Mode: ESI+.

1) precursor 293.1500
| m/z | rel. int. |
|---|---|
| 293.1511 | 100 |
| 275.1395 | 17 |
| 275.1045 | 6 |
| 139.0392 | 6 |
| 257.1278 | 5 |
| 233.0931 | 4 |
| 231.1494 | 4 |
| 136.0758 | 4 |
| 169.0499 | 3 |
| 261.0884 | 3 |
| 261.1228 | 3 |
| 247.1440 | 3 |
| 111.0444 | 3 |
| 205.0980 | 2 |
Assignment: Assigned ions: 275.1395 C15H19N2O3+, 257.1278 C15H17N2O2+, 139.0392 C7H7O3+. Ion C15H21N2O4+, likely [M+H]+ of C15H20N2O4; structure open. tR 2.9 min.

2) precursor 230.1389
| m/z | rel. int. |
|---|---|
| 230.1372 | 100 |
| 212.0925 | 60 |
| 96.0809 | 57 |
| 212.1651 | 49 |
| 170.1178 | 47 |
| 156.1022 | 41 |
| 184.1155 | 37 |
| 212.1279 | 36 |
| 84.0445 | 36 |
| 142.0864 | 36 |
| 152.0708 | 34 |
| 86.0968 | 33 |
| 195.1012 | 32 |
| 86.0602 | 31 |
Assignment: Main product ions: 170.1178 C9H16NO2+, 156.1022 C8H14NO2+, 96.0809 C6H10N+. Ion C11H20NO4+, likely [M+H]+ of C11H19NO4; structure open. tR 2.9 min.

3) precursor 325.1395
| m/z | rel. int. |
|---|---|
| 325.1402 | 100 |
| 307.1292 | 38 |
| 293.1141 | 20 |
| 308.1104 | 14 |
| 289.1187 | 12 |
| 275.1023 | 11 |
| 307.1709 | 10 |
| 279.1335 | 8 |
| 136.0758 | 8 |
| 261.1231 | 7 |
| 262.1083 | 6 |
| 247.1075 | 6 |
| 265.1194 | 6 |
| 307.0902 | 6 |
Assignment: Assigned ions: 307.1292 C15H19N2O5+, 293.1141 C14H17N2O5+. Ion C15H21N2O6+, likely [M+H]+ of C15H20N2O6; structure open. tR 3.0 min.

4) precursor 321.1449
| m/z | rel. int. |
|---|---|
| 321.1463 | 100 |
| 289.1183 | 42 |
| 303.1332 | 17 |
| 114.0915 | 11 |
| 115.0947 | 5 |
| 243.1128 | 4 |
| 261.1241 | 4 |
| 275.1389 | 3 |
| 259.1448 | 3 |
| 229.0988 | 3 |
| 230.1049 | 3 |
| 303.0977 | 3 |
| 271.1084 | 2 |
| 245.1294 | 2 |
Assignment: Ion formula C16H21N2O5+; adduct and structure open. A better scan would help confirm this. tR 3.0 min.

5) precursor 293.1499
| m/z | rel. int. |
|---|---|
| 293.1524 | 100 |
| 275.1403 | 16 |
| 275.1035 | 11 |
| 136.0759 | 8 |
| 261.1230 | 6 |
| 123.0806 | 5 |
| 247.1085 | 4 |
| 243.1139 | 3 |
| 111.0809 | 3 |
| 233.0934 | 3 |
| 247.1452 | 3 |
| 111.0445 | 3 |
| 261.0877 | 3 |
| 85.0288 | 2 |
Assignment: Precursor loses H2O to 275.1403, CH4O to 261.1230, CH2O2 to 247.1452, C2H6O to 247.1085. Low-mass fragments fit 136.0759 C8H10NO+, 123.0806 C8H11O+, 111.0809 C7H11O+, 111.0445 C6H7O2+, 85.0288 C4H5O2+. tR 3.0 min.

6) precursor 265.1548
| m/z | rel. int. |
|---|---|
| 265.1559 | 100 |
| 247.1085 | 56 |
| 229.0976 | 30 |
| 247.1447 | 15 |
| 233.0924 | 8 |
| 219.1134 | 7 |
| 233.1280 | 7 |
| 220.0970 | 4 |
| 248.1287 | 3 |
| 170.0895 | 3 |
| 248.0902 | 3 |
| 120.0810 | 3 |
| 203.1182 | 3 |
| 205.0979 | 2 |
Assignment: Ion formula C14H21N2O3+; adduct and structure open. A better scan would help confirm this. tR 3.1 min.

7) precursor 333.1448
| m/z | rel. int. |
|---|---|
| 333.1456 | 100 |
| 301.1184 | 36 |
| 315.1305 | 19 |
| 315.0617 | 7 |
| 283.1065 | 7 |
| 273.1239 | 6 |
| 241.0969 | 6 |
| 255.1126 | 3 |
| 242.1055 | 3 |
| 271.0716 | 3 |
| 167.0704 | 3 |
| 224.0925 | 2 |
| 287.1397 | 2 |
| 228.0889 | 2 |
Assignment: Assigned ions: 301.1184 C16H17N2O4+, 273.1239 C15H17N2O3+, 241.0969 C14H13N2O2+. Ion C17H21N2O5+, likely [M+H]+ of C17H20N2O5; structure open. tR 3.1 min.

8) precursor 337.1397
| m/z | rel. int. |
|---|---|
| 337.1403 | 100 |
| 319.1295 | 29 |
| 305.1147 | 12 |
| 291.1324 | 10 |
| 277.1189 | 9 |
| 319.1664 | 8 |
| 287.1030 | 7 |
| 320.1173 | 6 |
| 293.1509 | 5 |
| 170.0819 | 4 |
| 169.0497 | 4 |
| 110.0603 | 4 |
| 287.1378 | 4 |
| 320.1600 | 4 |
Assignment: Main product ions: 319.1295 C16H19N2O5+, 293.1509 C15H21N2O4+, 287.1030 C15H15N2O4+, 277.1189 C14H17N2O4+. Tentative composition C16H21N2O6+. tR 3.2 min.

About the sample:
Acquired on: Q Exactive
Study design: Dissolved organic matter samples were analysed by LC-MS/MS as part of an inter-laboratory comparison. Sample types appear to be A, M and mixtures of A with M at different proportions, with triplicate runs.
Preparation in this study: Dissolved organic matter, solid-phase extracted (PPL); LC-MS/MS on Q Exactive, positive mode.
Sample metadata: method: Q Exactive, positive mode, MS2; material: dissolved organic matter
Title: DOM Interlab-LCMS Lab1
Tags: DOM, Interlab compariso
MassIVE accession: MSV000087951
